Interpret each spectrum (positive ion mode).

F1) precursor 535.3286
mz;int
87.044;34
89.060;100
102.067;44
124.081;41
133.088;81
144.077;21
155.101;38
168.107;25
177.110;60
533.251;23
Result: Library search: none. No formula scored well. Low-mass fragments fit 89.060 C4H9O2+, 87.044 C4H7O2+. RT 3.8 min.

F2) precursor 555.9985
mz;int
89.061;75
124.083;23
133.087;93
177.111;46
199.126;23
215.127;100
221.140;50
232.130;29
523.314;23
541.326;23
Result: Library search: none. No formula scored well. RT 3.8 min.

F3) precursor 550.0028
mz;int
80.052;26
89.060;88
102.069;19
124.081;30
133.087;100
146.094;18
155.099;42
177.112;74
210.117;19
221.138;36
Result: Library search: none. No formula scored well. Low-mass fragments fit 89.060 C4H9O2+. RT 3.9 min.

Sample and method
Sample origin: Homo sapiens
Instrument: maXis impact HD
Study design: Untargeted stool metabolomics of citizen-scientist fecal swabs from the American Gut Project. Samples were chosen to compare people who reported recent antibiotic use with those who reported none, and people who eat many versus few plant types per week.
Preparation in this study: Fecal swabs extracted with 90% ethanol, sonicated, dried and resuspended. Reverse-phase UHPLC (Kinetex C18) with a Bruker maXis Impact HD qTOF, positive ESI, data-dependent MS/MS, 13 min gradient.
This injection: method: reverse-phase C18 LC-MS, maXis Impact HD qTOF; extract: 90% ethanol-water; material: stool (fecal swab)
Project: American Gut Phase 1 - Metabolomics
Repository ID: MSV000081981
